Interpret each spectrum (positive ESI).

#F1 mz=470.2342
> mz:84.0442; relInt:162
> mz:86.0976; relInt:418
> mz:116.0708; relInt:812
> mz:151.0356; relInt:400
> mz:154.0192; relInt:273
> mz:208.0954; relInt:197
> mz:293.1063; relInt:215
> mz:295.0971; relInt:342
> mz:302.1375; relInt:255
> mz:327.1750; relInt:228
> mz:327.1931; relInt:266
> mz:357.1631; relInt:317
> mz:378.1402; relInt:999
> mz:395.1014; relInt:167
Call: Best ion formula, uncertain: C21H33N4O8+. The selected precursor is its M+1 isotope peak. Retention time: 605 s.

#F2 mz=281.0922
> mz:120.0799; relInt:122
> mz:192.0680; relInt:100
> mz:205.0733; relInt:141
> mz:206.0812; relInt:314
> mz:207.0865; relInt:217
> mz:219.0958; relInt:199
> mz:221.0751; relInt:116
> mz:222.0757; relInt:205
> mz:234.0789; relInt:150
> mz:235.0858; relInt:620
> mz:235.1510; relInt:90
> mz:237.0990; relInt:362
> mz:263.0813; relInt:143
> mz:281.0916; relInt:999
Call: Likely formula C16H12N2O3 ([M+H]+, ion C16H13N2O3+). Retention time: 610 s.

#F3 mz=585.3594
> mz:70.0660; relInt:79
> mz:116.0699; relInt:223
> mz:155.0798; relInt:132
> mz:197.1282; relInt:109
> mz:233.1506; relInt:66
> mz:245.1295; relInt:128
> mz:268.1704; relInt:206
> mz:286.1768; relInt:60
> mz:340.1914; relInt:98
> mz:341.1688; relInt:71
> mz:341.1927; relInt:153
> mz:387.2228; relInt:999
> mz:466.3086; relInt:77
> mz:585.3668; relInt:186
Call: Fragments with one fitting formula: 116.0699 C5H10NO2+, 70.0660 C4H8N+. No confident formula. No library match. Retention time: 606 s.

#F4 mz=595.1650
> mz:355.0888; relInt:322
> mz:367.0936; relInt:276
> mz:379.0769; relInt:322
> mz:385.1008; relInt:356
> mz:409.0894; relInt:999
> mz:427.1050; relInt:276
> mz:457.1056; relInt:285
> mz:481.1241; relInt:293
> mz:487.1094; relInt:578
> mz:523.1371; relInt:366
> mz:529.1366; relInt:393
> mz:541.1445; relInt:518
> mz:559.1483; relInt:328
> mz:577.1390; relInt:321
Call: Ion formula C27H31O15+; adduct and structure open. Retention time: 608 s.

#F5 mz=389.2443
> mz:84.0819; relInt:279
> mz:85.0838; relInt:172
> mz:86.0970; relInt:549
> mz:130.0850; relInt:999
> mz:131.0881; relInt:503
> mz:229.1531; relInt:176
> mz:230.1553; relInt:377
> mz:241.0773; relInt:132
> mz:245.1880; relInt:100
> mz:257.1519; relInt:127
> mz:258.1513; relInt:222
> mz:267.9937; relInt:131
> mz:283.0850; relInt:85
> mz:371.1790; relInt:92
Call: Fragments with one fitting formula: 86.0970 C5H12N+, 84.0819 C5H10N+. Commonly read as 86.0970 (leucine or isoleucine immonium), 84.0819 (lysine or pipecolate immonium), though other structures fit. No confident formula. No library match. Retention time: 608 s.

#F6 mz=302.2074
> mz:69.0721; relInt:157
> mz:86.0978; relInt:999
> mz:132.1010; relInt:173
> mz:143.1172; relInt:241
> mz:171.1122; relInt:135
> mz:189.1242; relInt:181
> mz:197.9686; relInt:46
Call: Ion formula C14H28N3O4+; adduct and structure open. This scan alone may not settle the call. Retention time: 607 s.

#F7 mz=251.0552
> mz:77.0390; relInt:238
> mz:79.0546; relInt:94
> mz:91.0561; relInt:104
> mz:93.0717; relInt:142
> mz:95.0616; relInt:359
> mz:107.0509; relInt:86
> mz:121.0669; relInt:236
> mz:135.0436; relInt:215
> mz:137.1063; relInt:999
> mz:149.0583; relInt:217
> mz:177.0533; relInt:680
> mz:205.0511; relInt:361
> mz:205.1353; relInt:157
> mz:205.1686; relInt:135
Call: Neutral losses: CH2O2 to 205.0511. Fragments with one fitting formula: 95.0616 C5H7N2+, 79.0546 C6H7+, 77.0390 C6H5+. No confident formula. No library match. Retention time: 609 s.

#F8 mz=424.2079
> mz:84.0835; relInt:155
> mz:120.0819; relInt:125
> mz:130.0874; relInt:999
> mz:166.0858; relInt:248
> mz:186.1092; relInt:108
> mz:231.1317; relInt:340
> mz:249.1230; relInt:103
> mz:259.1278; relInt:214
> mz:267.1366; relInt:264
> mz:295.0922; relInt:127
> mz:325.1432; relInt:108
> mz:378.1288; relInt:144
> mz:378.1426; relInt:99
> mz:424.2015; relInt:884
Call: Fragments with one fitting formula: 130.0874 C6H12NO2+, 120.0819 C8H10N+. No confident formula. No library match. Retention time: 602 s.

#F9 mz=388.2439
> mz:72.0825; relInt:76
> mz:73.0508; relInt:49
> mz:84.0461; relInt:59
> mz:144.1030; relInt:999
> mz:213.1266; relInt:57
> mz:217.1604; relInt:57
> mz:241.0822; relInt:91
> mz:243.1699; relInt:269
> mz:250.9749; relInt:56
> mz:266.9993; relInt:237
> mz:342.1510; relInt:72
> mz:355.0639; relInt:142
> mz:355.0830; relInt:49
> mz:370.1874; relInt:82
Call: Likely formula C18H33N3O6 ([M+H]+, ion C18H34N3O6+). Likely class: Carboxylic acids and derivatives. This scan alone may not settle the call. Retention time: 601 s.
Fragment ions: 144.1030 C7H14NO2+; 217.1604 C15H21O+ loss of C3H13N3O5; 243.1699 C12H23N2O3+ loss of C6H11NO3

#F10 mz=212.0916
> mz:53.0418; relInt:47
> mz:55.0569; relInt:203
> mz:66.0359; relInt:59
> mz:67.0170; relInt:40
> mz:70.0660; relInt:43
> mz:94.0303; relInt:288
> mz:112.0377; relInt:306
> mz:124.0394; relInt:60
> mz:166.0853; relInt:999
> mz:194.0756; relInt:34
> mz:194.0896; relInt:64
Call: Best ion formula, uncertain: C10H14NO4+. This spectrum alone may not be enough to confirm it. Retention time: 605 s.

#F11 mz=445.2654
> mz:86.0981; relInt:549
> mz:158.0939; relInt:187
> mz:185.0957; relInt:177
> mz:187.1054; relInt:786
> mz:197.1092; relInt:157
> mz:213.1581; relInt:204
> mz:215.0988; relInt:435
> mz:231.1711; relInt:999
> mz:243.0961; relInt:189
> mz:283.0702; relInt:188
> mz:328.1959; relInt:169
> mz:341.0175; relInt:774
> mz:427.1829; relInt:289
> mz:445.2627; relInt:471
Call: Best ion formula, uncertain: C20H37N4O7+. Retention time: 608 s.

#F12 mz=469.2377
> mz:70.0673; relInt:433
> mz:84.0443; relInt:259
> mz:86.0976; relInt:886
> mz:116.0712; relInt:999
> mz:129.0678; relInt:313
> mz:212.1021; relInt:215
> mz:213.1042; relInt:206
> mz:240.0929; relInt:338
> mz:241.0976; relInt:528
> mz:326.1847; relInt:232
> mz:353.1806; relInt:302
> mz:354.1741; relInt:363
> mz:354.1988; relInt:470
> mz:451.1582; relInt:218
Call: Fragments with one fitting formula: 116.0712 C5H10NO2+, 86.0976 C5H12N+, 84.0443 C4H6NO+. Commonly read as 86.0976 (leucine or isoleucine immonium), 84.0443 (glutamate or glutamine fragment), though other structures fit. No confident formula. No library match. Retention time: 601 s.

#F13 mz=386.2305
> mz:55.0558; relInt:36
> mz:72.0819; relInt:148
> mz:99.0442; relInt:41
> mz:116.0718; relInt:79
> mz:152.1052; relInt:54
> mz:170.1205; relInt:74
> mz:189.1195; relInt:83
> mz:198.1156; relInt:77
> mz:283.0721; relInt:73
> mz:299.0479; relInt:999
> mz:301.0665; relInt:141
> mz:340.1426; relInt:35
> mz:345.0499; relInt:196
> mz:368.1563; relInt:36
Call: Fragments with one fitting formula: 116.0718 C5H10NO2+, 72.0819 C4H10N+. No confident formula. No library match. Retention time: 604 s.

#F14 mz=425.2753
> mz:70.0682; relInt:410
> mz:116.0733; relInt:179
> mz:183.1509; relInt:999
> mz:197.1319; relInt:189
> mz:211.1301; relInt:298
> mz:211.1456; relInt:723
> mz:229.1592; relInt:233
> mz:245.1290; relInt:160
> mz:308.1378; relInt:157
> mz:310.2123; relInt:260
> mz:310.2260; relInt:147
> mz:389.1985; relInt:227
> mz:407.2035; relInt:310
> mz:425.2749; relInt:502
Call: Best ion formula, uncertain: C21H37N4O5+. Retention time: 605 s.

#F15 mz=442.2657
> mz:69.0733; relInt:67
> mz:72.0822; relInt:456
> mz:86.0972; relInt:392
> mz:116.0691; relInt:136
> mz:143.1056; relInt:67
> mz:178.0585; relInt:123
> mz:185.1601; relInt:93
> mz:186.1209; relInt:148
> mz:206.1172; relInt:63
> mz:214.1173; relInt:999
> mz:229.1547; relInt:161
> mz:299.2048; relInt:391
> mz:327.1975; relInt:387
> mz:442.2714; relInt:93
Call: Ion formula C20H36N5O6+; adduct and structure open. This scan alone may not settle the call. Retention time: 603 s.

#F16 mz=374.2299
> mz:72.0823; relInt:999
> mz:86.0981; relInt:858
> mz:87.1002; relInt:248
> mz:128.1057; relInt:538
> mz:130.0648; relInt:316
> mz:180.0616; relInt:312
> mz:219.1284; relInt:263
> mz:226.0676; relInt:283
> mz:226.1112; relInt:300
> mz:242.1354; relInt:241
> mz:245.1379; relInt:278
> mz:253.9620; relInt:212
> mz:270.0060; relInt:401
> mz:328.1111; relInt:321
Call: Fragments with one fitting formula: 130.0648 C9H8N+. Commonly read as 130.0648 (indole methylene), though other structures fit. No confident formula. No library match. Retention time: 604 s.

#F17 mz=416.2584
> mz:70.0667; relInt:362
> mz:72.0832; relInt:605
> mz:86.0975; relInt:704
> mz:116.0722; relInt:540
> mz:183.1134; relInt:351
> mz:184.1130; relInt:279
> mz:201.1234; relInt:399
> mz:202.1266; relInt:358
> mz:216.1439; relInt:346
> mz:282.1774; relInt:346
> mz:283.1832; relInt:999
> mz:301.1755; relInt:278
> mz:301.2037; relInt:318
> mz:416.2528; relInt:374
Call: Best ion formula, uncertain: C19H35N4O6+. The selected precursor is its M+1 isotope peak. Retention time: 601 s.

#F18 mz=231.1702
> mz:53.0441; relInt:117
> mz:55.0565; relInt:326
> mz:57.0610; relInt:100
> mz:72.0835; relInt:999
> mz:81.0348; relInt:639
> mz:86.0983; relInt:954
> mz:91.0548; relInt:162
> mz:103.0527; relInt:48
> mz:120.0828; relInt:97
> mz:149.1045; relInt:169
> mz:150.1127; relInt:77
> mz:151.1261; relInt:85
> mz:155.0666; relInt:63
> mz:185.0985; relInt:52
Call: Likely formula C11H22N2O3 ([M+H]+, ion C11H23N2O3+). Much of the strong signal is not assigned to this ion. Retention time: 606 s.

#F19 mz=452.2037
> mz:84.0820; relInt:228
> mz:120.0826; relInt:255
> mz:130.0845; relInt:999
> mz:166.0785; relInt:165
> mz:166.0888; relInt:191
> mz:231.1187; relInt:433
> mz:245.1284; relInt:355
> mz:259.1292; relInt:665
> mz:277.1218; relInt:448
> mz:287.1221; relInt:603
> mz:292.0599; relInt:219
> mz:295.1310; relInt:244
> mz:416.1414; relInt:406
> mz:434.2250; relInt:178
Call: Best ion formula, uncertain: C21H30N3O8+. This ion alone may not settle the call. Retention time: 601 s.
Fragment ions: 84.0820 C5H10N+; 166.0785 C13H10+•; 231.1187 C18H15+; 245.1284 C14H17N2O2+; 259.1292 C11H19N2O5+ loss of C10H11NO3; 277.1218 C19H17O2+ loss of C2H13N3O6; 292.0599 C14H12O7+•; 295.1310 C14H19N2O5+ loss of C7H11NO3

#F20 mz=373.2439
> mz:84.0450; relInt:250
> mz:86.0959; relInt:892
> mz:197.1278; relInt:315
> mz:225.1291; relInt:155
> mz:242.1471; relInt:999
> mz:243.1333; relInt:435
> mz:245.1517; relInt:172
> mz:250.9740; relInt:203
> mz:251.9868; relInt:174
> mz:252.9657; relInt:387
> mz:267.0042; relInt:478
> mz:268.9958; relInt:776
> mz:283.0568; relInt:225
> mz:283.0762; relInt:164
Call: Best ion formula, uncertain: C17H33N4O5+. Much of the strong signal is not assigned to this ion. Retention time: 603 s.

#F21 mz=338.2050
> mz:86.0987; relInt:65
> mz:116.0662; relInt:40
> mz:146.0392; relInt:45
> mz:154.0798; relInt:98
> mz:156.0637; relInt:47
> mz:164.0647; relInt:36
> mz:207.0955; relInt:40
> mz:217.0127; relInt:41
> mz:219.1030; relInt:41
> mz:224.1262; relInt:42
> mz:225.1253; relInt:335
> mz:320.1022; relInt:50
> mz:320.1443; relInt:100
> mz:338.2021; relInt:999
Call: No confident formula. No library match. Retention time: 603 s.

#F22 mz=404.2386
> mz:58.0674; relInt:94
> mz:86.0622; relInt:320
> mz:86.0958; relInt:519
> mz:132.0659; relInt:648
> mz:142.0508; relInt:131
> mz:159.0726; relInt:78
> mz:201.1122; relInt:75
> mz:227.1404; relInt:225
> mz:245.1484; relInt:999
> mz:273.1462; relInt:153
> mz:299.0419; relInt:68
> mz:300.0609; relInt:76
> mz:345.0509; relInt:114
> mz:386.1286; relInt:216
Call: Best ion formula, uncertain: C18H34N3O7+. Retention time: 607 s.
Fragment ions: 86.0958 C5H12N+; 132.0659 C5H10NO3+; 142.0508 C6H8NO3+; 201.1122 C10H17O4+; 227.1404 C11H19N2O3+ loss of C7H15NO4; 245.1484 C11H21N2O4+ loss of C7H13NO3; 273.1462 C12H21N2O5+ loss of C6H13NO2
Structure candidates for C18H33N3O7 [M+H]+, most likely first: CCCCC(NC(=O)C(CC(C)C)NC(=O)C(N)CC(C)(O)C(=O)O)C(=O)O (in silico): 0.05; CCC(C)C(NC(=O)C(CO)NC(=O)C(C)O)C(=O)NC(CC(C)C)C(=O)O (in silico): 0.05; none of these: 0.90

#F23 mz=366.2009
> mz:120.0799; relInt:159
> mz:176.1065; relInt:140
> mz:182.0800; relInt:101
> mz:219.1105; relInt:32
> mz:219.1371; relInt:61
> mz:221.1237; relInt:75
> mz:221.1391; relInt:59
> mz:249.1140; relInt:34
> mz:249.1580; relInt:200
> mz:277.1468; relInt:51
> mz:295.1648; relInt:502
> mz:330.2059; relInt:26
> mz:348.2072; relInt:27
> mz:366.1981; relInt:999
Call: Likely formula C16H29N3O5 ([M+Na]+, ion C16H29N3NaO5+). This ion alone may not settle the call. Retention time: 604 s.
Fragment ions: 120.0799 C8H10N+; 176.1065 C11H14NO+ loss of C5H15N2NaO4; 182.0800 C7H13NNaO3+ loss of C9H16N2O2; 219.1105 C10H16N2NaO2+ loss of C6H13NO3; 221.1391 C10H21O5+ loss of C6H8N3Na; 249.1140 C14H17O4+ loss of C2H12N3NaO; 249.1580 C12H22N2NaO2+ loss of C4H7NO3; 366.1981 C16H29N3NaO5+ (precursor)

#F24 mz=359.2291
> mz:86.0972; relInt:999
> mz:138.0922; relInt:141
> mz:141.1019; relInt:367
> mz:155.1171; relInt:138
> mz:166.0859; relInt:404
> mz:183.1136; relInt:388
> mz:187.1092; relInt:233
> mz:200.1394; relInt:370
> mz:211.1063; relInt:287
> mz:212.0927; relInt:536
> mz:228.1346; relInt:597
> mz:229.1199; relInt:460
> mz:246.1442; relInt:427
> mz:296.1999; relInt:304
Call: Tentatively Leu-Asn-Ile, CCC(C)C(NC(=O)C(CC(N)=O)NC(=O)C(N)CC(C)C)C(=O)O or a related isomer (C16H30N4O5, [M+H]+). Retention time: 602 s.
Fragment ions: 86.0972 C5H12N+; 138.0922 C8H12NO+; 141.1019 C7H13N2O+; 155.1171 C8H15N2O+; 166.0859 C9H12NO2+ loss of C7H19N3O3; 183.1136 C9H15N2O2+ loss of C7H16N2O3; 187.1092 C8H15N2O3+ loss of C8H16N2O2; 200.1394 C9H18N3O2+ loss of C7H13NO3; 212.0927 C10H14NO4+ loss of C6H17N3O; 228.1346 C10H18N3O3+ loss of C6H13NO2; 229.1199 C10H17N2O4+ loss of C6H14N2O; 246.1442 C10H20N3O4+ loss of C6H11NO
Structure candidates for C16H30N4O5 [M+H]+, most likely first: Leu-Asn-Ile, CCC(C)C(NC(=O)C(CC(N)=O)NC(=O)C(N)CC(C)C)C(=O)O: 0.17; Ile-Asn-Ile, CCC(C)C(N)C(=O)NC(CC(N)=O)C(=O)NC(C(=O)O)C(C)CC: 0.12; Ile-Asn-Leu, CCC(C)C(N)C(=O)NC(CC(N)=O)C(=O)NC(CC(C)C)C(=O)O: 0.07; Leu-Asn-Leu, CC(C)CC(N)C(=O)NC(CC(N)=O)C(=O)NC(CC(C)C)C(=O)O: 0.06; none of these: 0.58

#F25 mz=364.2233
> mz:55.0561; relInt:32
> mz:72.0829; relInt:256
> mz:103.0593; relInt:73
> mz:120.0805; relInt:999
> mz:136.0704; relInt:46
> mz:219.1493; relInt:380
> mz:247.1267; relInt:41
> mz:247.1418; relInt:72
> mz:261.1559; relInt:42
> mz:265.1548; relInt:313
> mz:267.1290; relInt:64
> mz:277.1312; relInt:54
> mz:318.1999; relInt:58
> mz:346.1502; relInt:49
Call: Fragments with one fitting formula: 120.0805 C8H10N+. Commonly read as 120.0805 (phenylalanine immonium), though other structures fit. Formula candidates: C19H30N3O4+ 0.10. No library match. Retention time: 601 s.

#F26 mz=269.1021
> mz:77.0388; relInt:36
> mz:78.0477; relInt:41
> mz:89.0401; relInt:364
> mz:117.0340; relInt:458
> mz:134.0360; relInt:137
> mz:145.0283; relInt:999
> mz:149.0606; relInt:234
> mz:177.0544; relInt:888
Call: Tentatively 1-feruloyl-glycerol, COc1cc(C=CC(=O)OCC(O)CO)ccc1O or a related isomer (C13H16O6, [M+H]+). Likely class: Cinnamic acids and derivatives. Retention time: 602 s.
Fragment ions: 117.0340 C8H5O+ loss of C5H12O5; 134.0360 C8H6O2+•; 145.0283 C9H5O2+ loss of C4H12O4; 149.0606 C9H9O2+ loss of C4H8O4; 177.0544 C10H9O3+ loss of C3H8O3
Structure candidates for C13H16O6 [M+H]+, most likely first: 1-feruloyl-glycerol, COc1cc(C=CC(=O)OCC(O)CO)ccc1O: 0.42; none of these: 0.58

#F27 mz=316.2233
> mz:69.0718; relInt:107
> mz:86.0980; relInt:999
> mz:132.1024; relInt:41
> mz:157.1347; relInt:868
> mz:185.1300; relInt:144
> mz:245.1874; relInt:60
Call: Likely formula C15H29N3O4 ([M+H]+, ion C15H30N3O4+). Much of the strong signal is not assigned to this ion. Retention time: 603 s.

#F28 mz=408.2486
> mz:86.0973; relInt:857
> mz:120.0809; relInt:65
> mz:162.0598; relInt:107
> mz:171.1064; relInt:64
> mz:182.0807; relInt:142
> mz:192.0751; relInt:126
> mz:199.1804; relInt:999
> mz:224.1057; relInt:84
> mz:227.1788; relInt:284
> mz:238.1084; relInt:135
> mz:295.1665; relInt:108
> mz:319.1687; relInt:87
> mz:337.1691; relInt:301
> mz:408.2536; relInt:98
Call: Tentatively Ile-Ile-Tyr, CCC(C)C(N)C(=O)NC(C(=O)NC(Cc1ccc(O)cc1)C(=O)O)C(C)CC or a related isomer (C21H33N3O5, [M+H]+). Likely class: Polypeptides. Retention time: 603 s.
Fragment ions: 86.0973 C5H12N+; 120.0809 C8H10N+; 182.0807 C9H12NO3+; 199.1804 C11H23N2O+; 227.1788 C17H23+ loss of C4H11N3O5; 238.1084 C12H16NO4+ loss of C9H18N2O; 295.1665 C15H23N2O4+ loss of C6H11NO; 408.2536 C21H34N3O5+ (precursor)
Structure candidates for C21H33N3O5 [M+H]+, most likely first: Ile-Ile-Tyr, CCC(C)C(N)C(=O)NC(C(=O)NC(Cc1ccc(O)cc1)C(=O)O)C(C)CC: 0.07; Ile-Leu-Tyr, CCC(C)C(N)C(=O)NC(CC(C)C)C(=O)NC(Cc1ccc(O)cc1)C(=O)O: 0.07; Leu-Leu-Tyr, CC(C)CC(N)C(=O)NC(CC(C)C)C(=O)NC(Cc1ccc(O)cc1)C(=O)O: 0.06; Leu-Ile-Tyr, CCC(C)C(NC(=O)C(N)CC(C)C)C(=O)NC(Cc1ccc(O)cc1)C(=O)O: 0.06; none of these: 0.74

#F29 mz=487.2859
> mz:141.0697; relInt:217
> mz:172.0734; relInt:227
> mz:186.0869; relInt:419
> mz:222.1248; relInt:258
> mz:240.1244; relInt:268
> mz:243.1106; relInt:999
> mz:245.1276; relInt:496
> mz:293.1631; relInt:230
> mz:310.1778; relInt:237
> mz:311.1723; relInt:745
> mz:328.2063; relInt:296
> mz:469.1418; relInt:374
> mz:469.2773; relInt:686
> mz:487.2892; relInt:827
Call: Neutral losses: H2O to 469.2773. Fragments with one fitting formula: 141.0697 C11H9+. No confident formula. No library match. Retention time: 608 s.

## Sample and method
Source given for the study: vinegar
MS platform: Agilent 5977B,  TripleTOF5600
Material: commercial vinegar
Title: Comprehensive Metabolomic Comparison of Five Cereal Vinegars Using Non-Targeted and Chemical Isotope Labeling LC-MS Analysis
